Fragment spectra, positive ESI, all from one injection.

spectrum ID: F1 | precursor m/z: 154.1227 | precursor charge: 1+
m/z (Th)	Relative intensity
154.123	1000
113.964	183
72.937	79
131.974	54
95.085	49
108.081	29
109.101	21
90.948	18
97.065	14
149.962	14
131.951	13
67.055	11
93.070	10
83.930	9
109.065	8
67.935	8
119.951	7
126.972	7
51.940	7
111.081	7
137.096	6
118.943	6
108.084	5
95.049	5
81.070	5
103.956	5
Reads as inorganic or metal-containing ion. (p = 0.80). tR 174 s.

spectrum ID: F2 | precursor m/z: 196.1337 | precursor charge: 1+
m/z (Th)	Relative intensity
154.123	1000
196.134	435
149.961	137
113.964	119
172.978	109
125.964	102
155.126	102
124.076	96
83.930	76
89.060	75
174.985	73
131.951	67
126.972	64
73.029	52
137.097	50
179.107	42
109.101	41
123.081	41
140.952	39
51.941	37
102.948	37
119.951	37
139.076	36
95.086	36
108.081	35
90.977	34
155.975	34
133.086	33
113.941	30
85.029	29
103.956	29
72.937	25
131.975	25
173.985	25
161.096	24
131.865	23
Best ion formula, uncertain: C11H18NO2+. This ion alone may not settle the call. (p = 0.79). tR 175 s.
Annotated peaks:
  73.029 C3H5O2+
  109.101 C8H13+ loss of C3H5NO2
  123.081 C8H11O+ loss of C3H7NO
  124.076 C7H10NO+ loss of C4H8O
  137.097 C9H13O+ loss of C2H5NO
  154.123 C9H16NO+ loss of C2H2O
  179.107 C11H15O2+ loss of NH3
  196.134 precursor

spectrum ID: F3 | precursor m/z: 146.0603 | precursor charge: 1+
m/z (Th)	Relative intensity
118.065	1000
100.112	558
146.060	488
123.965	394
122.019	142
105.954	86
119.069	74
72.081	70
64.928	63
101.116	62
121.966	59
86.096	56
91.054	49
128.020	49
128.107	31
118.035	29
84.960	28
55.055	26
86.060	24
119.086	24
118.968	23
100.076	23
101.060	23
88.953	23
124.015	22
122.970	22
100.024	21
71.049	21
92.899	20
Ion formula C9H8NO+; adduct and structure open. tR 175 s.

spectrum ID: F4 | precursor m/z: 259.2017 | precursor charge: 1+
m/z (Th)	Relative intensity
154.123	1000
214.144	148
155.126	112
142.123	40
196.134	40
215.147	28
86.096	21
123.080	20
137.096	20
Best ion formula, uncertain: C13H27N2O3+. Likely class: Carboxylic acids and derivatives. (p = 0.83). tR 176 s.
Annotated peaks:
  154.123 C9H16NO+
  214.144 C11H20NO3+ loss of C2H7N
Structure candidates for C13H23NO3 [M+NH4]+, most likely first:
  2-[1-[(butanoylamino)methyl]cyclohexyl]acetic acid, CCCC(=O)NCC1(CC(=O)O)CCCCC1 0.49
  2-[1-[(2-methylpropanoylamino)methyl]cyclohexyl]acetic acid, CC(C)C(=O)NCC1(CC(=O)O)CCCCC1 0.03
  none of these 0.48

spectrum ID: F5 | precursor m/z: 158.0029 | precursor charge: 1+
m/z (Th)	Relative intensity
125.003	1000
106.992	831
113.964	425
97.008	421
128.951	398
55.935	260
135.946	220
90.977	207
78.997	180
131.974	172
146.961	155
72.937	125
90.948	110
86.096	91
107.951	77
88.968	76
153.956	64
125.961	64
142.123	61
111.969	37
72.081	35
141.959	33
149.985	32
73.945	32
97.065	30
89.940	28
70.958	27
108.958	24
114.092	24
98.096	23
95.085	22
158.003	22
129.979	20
No confident formula. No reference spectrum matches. tR 178 s.

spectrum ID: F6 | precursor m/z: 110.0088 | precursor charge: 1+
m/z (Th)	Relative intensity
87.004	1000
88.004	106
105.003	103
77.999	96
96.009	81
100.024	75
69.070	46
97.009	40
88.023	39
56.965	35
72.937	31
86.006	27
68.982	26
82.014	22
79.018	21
Probably not a sample metabolite as such: magnesium adduct ion, MgC3H4NO2+. (p = 0.94). tR 178 s.

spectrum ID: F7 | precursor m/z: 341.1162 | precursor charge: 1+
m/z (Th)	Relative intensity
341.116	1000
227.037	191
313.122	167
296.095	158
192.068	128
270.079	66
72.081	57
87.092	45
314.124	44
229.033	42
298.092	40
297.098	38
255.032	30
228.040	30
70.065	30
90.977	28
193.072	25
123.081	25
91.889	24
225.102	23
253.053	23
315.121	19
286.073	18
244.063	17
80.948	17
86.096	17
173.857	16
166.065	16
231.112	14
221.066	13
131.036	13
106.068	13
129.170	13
Tentatively O=CN1CCN(C2=Nc3cc(Cl)ccc3Nc3ccccc32)CC1 or a related isomer (C18H17ClN4O, [M+H]+). Likely class: Benzodiazepines. (p = 0.52). tR 183 s.
Annotated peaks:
  70.065 C4H8N+
  72.081 C4H10N+
  86.096 C5H12N+
  87.092 C4H11N2+
  123.081 C8H11O+
  166.065 C12H8N+
  192.068 C13H8N2+•
  225.102 C14H13N2O+
  227.037 C13H8ClN2+
  244.063 C13H11ClN3+ loss of C5H7NO
  253.053 C15H10ClN2+ loss of C3H8N2O
  255.032 C14H8ClN2O+ loss of C4H10N2
  270.079 C15H13ClN3+ loss of C3H5NO
  286.073 C15H13ClN3O+ loss of C3H5N
  296.095 C17H15ClN3+ loss of CH3NO
  313.122 C17H18ClN4+ loss of CO
  341.116 precursor
Structure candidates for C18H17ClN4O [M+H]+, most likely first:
  O=CN1CCN(C2=Nc3cc(Cl)ccc3Nc3ccccc32)CC1 0.39
  none of these 0.61

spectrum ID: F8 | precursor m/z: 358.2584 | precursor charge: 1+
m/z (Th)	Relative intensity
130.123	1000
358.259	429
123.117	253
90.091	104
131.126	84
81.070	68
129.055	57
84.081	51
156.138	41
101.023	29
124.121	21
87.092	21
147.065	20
Likely formula C19H35NO5 ([M+H]+, ion C19H36NO5+). Likely class: Fatty Acyls. (p = 0.83). tR 183 s.
Annotated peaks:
  81.070 C6H9+
  84.081 C5H10N+
  90.091 C4H12NO+
  123.117 C9H15+
  129.055 C6H9O3+
  130.123 C7H16NO+
  156.138 C9H18NO+
  358.259 precursor

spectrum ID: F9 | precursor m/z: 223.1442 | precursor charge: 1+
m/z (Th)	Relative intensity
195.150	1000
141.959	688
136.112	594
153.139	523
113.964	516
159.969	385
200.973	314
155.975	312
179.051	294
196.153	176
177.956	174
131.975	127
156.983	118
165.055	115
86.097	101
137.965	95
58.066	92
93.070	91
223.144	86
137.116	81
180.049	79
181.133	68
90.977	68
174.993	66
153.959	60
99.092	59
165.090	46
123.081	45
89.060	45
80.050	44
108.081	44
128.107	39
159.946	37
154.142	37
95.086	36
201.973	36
Best ion formula, uncertain: C12H19N2O2+. Much of the strong signal is not assigned to this ion. tR 185 s.

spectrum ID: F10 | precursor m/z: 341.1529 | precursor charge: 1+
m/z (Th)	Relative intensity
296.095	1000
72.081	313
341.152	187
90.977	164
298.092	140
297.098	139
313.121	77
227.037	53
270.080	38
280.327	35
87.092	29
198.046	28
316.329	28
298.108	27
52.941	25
Best ion formula, uncertain: C19H22ClN4+. (p = 0.65). tR 185 s.
Annotated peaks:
  72.081 C4H10N+
  227.037 C13H8ClN2+
  296.095 C17H15ClN3+ loss of C2H7N
  313.121 C17H18ClN4+ loss of C2H4
  341.152 precursor
Structure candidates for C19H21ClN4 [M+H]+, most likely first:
  Cc1ccc2nc(-c3ccc(Cl)cc3)nc(NCCN(C)C)c2c1 0.10
  CN(C)CCN(Cc1ccc(Cl)cc1)c1ncnc2ccccc12 0.05
  none of these 0.85

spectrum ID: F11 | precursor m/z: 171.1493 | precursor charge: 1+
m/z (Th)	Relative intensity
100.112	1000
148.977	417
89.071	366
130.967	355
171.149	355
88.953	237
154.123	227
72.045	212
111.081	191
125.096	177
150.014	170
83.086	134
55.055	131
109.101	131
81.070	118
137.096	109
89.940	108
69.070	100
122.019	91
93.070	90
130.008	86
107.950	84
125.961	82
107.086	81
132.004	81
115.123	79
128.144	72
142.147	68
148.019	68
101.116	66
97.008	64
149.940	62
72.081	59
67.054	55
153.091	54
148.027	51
Best ion formula, uncertain: C9H19N2O+. (p = 0.88). tR 186 s.
Annotated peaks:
  55.055 C4H7+
  67.054 C5H7+
  69.070 C5H9+
  72.045 C3H6NO+ loss of C6H13N
  72.081 C4H10N+ loss of C5H9NO
  81.070 C6H9+ loss of C3H10N2O
  83.086 C6H11+ loss of C3H8N2O
  89.071 C3H9N2O+ loss of C6H10
  93.070 C7H9+ loss of C2H10N2O
  100.112 C6H14N+ loss of C3H5NO
  107.086 C8H11+ loss of CH8N2O
  109.101 C8H13+ loss of CH6N2O
  111.081 C7H11O+ loss of C2H8N2
  115.123 C6H15N2+ loss of C3H4O
  125.096 C8H13O+ loss of CH6N2
  128.144 C8H18N+ loss of HNCO
  154.123 C9H16NO+ loss of NH3
  171.149 precursor

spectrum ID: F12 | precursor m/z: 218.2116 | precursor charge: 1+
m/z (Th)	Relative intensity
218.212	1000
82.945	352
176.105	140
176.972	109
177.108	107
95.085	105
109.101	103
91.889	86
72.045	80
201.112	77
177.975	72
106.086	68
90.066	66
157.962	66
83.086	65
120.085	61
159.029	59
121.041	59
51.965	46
Best ion formula, uncertain: C12H28NO2+. This scan alone may not settle the call. tR 186 s.

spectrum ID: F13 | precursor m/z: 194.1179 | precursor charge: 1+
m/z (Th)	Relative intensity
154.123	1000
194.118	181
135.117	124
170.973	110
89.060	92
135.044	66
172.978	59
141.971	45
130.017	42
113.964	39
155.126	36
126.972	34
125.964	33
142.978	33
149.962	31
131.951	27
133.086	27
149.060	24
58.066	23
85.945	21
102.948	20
Best ion formula, uncertain: C11H16NO2+. This scan alone may not settle the call. (p = 0.80). tR 186 s.
Annotated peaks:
  135.044 C8H7O2+ loss of C3H9N
  135.117 C10H15+ loss of CHNO2
  194.118 precursor

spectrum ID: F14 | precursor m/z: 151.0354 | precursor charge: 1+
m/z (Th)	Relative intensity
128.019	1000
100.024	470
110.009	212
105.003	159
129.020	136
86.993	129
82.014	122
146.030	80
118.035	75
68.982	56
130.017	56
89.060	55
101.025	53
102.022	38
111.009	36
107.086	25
Probably not a sample metabolite as such: magnesium adduct ion, MgC5H7N2O2+. (p = 0.79). tR 187 s.

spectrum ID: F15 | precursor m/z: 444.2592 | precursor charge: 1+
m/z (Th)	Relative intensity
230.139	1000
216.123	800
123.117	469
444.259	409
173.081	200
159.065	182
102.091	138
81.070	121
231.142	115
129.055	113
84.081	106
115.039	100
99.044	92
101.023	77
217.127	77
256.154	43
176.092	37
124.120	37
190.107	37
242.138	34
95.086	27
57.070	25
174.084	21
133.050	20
Best ion formula, uncertain: C22H38NO8+. (p = 0.69). tR 188 s.
Annotated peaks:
  81.070 C6H9+
  84.081 C5H10N+
  99.044 C5H7O2+
  101.023 C4H5O3+
  102.091 C5H12NO+
  115.039 C5H7O3+
  123.117 C9H15+
  129.055 C6H9O3+
  159.065 C7H11O4+
  173.081 C8H13O4+
  216.123 C10H18NO4+
  230.139 C11H20NO4+
  256.154 C13H22NO4+
  444.259 precursor
Structure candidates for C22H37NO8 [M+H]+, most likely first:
  CCOC(=O)CCC(=O)OCCN1C(C)(C)CC(OC(=O)CCC(=O)OC)CC1(C)C (in silico) 0.12
  none of these 0.88

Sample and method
Sample origin: Homo sapiens
Instrument: Q Exactive
Sample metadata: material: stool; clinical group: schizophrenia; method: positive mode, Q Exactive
Project: Schizophrenia and aging study
Keywords: Metabolomics, Stool, LC/MS
